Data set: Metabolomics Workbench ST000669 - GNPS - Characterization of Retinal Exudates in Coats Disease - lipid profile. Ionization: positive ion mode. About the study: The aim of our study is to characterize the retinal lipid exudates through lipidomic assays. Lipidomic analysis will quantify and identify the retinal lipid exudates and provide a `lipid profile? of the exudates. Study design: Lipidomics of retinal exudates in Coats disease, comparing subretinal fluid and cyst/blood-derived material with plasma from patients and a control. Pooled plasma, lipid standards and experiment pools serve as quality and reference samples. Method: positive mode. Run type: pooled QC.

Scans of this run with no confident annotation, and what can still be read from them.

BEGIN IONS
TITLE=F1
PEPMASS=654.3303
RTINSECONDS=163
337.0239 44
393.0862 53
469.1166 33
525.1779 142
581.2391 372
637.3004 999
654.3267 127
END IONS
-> Tentatively CC(C)(C)c1ccc(OP2(=O)OCC3(CO2)COP(=O)(Oc2ccc(C(C)(C)C)cc2C(C)(C)C)OC3)c(C(C)(C)C)c1 (C33H50O8P2, [M+NH4]+). (p = 0.63).
Fragment ions: 393.0862 = C15H23O8P2+; 525.1779 = C25H35O8P2+; 581.2391 = C29H43O8P2+ (C4H11N lost); 637.3004 = C33H51O8P2+ (NH3 lost); 654.3267 = C33H54NO8P2+ precursor
Structure candidates for C33H50O8P2 [M+NH4]+, most likely first: CC(C)(C)c1ccc(OP2(=O)OCC3(CO2)COP(=O)(Oc2ccc(C(C)(C)C)cc2C(C)(C)C)OC3)c(C(C)(C)C)c1 0.63; not listed 0.37

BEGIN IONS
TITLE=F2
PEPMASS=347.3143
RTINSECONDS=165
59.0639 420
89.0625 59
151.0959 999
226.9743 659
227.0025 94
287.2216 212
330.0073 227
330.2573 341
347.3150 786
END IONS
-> Tentative composition C20H43O4+.

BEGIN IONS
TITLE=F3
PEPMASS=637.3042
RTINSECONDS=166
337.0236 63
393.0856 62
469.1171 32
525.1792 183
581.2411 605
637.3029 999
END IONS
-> Tentative composition C33H51O8P2+. Another ion of the same compound would help confirm this. (p = 0.75).
Fragment ions: 393.0856 = C15H23O8P2+; 469.1171 = C21H27O8P2+; 525.1792 = C25H35O8P2+; 581.2411 = C29H43O8P2+ (C4H8 lost); 637.3029 = C33H51O8P2+ precursor

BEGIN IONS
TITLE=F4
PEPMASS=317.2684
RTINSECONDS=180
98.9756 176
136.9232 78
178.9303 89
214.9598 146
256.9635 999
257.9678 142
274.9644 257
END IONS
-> Tentative composition C18H37O4+. This scan alone may not settle the call. Much of the strong signal is not assigned to this ion.

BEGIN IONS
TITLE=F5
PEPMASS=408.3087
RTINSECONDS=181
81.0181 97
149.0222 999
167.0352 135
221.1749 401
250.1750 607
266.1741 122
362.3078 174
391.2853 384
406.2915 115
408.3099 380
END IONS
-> C24H42NO4+; most likely C24H38O4 as [M+NH4]+. No structure assigned. (p = 0.83).
Fragment ions: 81.0181 = CH5O4+; 149.0222 = C8H5O3+; 221.1749 = C11H25O4+; 266.1741 = C15H24NO3+; 391.2853 = C24H39O4+ (NH3 lost); 408.3099 = C24H42NO4+ precursor
Structure candidates for C24H38O4 [M+NH4]+, most likely first: Bis(2-ethylhexyl) terephthalate, CCCCC(CC)COC(=O)c1ccc(C(=O)OCC(CC)CCCC)cc1 0.30; bis(2-ethylhexyl) benzene-1,3-dicarboxylate, CCCCC(CC)COC(=O)c1cccc(C(=O)OCC(CC)CCCC)c1 0.09; dioctyl benzene-1,4-dicarboxylate, CCCCCCCCOC(=O)c1ccc(C(=O)OCCCCCCCC)cc1 0.06; bis(6-methylheptyl) benzene-1,3-dicarboxylate, CC(C)CCCCCOC(=O)c1cccc(C(=O)OCCCCCC(C)C)c1 0.04; dioctyl benzene-1,3-dicarboxylate, CCCCCCCCOC(=O)c1cccc(C(=O)OCCCCCCCC)c1 0.04; not listed 0.47

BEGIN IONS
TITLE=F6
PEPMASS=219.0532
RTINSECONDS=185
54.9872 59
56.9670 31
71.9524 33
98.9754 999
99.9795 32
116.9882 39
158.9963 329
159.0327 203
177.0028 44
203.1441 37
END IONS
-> Likely metal adduct ion. (p = 0.60)

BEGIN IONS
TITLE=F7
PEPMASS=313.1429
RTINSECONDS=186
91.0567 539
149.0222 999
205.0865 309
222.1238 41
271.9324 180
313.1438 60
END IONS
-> [M+H]+ of C19H20O4; probably Benzyl butyl phthalate, CCCCOC(=O)c1ccccc1C(=O)OCc1ccccc1 or a near isomer. Class: Benzene and substituted derivatives. (p = 0.80).
Fragment ions: 149.0222 = C8H5O3+; 205.0865 = C12H13O3+; 313.1438 = C19H21O4+ precursor
Structure candidates for C19H20O4 [M+H]+, most likely first: Benzyl butyl phthalate, CCCCOC(=O)c1ccccc1C(=O)OCc1ccccc1 0.44; not listed 0.56

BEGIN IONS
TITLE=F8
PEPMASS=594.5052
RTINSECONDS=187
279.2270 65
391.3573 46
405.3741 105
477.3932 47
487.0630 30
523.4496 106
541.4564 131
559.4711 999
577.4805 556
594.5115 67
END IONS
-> C36H68NO5+; most likely C36H64O5 as [M+NH4]+. No structure assigned. (p = 0.86).
Fragment ions: 391.3573 = C26H47O2+; 405.3741 = C27H49O2+; 477.3932 = C30H53O4+; 523.4496 = C36H59O2+ (H9NO3 lost); 559.4711 = C36H63O4+ (H2O + NH3 lost); 577.4805 = C36H65O5+ (NH3 lost); 594.5115 = C36H68NO5+ precursor

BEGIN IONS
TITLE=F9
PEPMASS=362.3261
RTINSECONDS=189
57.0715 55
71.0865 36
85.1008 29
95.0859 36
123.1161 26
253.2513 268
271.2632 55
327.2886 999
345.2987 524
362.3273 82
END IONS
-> Probably MG 17:0, C20H40O4, as [M+NH4]+. (p = 0.83).
Fragment ions: 253.2513 = C17H33O+; 271.2632 = C17H35O2+ (C3H9NO2 lost); 327.2886 = C20H39O3+ (H2O + NH3 lost); 345.2987 = C20H41O4+ (NH3 lost); 362.3273 = C20H44NO4+ precursor

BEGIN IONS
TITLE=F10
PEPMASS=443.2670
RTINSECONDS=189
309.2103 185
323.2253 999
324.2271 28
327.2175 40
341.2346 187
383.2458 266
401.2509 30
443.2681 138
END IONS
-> Precursor loses C2H4O2 to 383.2458. Candidate ion formulas, none certain: C21H39N4O4S+, score 0.10.

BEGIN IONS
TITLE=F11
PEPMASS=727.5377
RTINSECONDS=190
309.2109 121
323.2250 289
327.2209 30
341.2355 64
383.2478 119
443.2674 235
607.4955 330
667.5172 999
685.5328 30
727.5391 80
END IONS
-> Precursor loses C2H4O2 to 667.5172. Candidate ion formulas, none certain: C38H81O8P2+, score 0.19.

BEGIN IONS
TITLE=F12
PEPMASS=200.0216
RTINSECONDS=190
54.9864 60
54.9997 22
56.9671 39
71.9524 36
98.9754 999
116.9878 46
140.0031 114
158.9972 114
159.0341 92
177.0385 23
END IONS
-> Reads as calcium adduct ion (CaC6H10NO4+). (p = 0.80)

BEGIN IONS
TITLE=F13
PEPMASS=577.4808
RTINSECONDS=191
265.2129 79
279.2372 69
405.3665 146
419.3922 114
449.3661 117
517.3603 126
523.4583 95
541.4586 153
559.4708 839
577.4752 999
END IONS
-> Precursor loses H2O to 559.4708, 2 H2O to 541.4586.

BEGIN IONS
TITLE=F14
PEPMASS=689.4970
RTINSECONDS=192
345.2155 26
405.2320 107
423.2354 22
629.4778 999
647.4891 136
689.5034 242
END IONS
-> Precursor loses C2H2O to 647.4891, C2H4O2 to 629.4778.

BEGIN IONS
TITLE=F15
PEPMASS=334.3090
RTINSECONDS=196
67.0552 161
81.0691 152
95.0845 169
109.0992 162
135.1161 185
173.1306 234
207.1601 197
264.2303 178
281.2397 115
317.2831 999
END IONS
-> Precursor loses NH3 to 317.2831. Candidate ion formulas, none certain: C22H40NO+, score 0.95. Top candidate: [M+H]+ of C22H39NO. If C22H40NO+: assigned ions: 317.2831 C22H37O+, 264.2303 C17H30NO+, 135.1161 C10H15+, 95.0845 C7H11+, 81.0691 C6H9+, 67.0552 C5H7+.

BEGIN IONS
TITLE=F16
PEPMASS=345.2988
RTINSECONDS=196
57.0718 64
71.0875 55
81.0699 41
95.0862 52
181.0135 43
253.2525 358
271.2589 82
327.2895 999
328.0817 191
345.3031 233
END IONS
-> Tentatively the lipid MG 17:0 (C20H40O4, [M+H]+). (p = 0.62).
Fragment ions: 81.0699 = C6H9+; 95.0862 = C7H11+; 253.2525 = C17H33O+ (C3H8O3 lost); 327.2895 = C20H39O3+ (H2O lost); 345.3031 = C20H41O4+ precursor

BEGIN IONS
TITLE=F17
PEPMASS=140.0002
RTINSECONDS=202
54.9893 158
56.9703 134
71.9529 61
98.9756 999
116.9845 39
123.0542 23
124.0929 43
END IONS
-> Likely inorganic or metal-containing ion. (p = 0.80)

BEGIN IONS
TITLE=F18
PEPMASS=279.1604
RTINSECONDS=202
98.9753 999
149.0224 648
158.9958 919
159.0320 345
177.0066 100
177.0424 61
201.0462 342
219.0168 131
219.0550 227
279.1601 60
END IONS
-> Reads as calcium adduct ion (CaC13H28O2Na+). (p = 0.75)

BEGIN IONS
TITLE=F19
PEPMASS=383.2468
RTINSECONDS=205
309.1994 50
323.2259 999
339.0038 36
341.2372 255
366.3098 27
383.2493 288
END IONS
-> Precursor loses C2H2O to 341.2372, C2H4O2 to 323.2259.

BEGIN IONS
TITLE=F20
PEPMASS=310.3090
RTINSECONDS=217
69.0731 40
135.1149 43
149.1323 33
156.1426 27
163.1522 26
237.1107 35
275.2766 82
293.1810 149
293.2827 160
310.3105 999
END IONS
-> Tentative composition C20H40NO+. This scan alone may not settle the call.

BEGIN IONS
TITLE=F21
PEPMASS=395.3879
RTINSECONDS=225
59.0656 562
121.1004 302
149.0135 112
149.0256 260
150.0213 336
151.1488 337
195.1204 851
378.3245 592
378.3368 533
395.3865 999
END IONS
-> By mass alone: 151.1488 C11H19+, 121.1004 C9H13+.

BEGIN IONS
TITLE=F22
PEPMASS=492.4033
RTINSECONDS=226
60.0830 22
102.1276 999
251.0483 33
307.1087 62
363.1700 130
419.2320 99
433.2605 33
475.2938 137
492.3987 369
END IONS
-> By mass alone: 102.1276 C6H16N+. Candidate ion formulas, none certain: C30H54NO4+, score 0.11.

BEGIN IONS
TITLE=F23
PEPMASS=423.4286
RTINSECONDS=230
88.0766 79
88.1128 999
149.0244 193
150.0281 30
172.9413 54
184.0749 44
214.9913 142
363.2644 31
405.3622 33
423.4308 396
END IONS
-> By mass alone: 88.1128 C5H14N+, 88.0766 C4H10NO+. Candidate ion formulas, none certain: C27H55N2O+, score 0.33.

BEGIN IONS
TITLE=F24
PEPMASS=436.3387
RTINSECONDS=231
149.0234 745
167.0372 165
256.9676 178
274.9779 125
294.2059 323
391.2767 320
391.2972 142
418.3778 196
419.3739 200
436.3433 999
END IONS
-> The ion is C26H46NO4+. This scan alone may not settle the call.

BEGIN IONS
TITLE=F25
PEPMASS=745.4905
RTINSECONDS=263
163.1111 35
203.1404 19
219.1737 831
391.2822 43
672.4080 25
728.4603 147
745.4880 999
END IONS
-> Tentatively CC(C)(C)c1cc(Cn2c(=O)n(Cc3cc(C(C)(C)C)c(O)c(C(C)(C)C)c3)c(=O)n(Cc3cc(C(C)(C)C)c(O)c(C(C)(C)C)c3)c2=O)ccc1O (C44H61N3O6, [M+NH4]+). (p = 0.66).
Fragment ions: 163.1111 = C11H15O+; 219.1737 = C15H23O+; 728.4603 = C44H62N3O6+ (NH3 lost); 745.4880 = C44H65N4O6+ precursor
Structure candidates for C44H61N3O6 [M+NH4]+, most likely first: CC(C)(C)c1cc(Cn2c(=O)n(Cc3cc(C(C)(C)C)c(O)c(C(C)(C)C)c3)c(=O)n(Cc3cc(C(C)(C)C)c(O)c(C(C)(C)C)c3)c2=O)ccc1O 0.66; not listed 0.34

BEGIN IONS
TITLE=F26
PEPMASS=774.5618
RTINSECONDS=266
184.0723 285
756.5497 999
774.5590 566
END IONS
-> Probably PC 34:2;O, C42H80NO9P, as [M+H]+. (p = 0.75).
Fragment ions: 184.0723 = C5H15NO4P+; 756.5497 = C42H79NO8P+ (H2O lost); 774.5590 = C42H81NO9P+ precursor

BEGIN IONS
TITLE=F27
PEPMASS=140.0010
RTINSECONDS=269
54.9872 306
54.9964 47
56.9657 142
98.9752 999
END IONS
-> Likely inorganic or metal-containing ion. (p = 0.80)

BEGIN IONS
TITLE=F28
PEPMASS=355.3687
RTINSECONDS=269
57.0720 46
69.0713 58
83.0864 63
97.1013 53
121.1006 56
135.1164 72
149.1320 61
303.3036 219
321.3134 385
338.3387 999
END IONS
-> Tentative composition C22H47N2O+.

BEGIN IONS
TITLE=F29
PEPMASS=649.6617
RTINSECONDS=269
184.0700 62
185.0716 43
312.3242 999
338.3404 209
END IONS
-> Tentative composition C42H85N2O2+. (p = 0.62).
Fragment ions: 312.3242 = C20H42NO+; 338.3404 = C22H44NO+

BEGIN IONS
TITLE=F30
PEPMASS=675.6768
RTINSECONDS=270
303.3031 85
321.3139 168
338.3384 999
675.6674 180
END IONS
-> The ion is C44H87N2O2+.
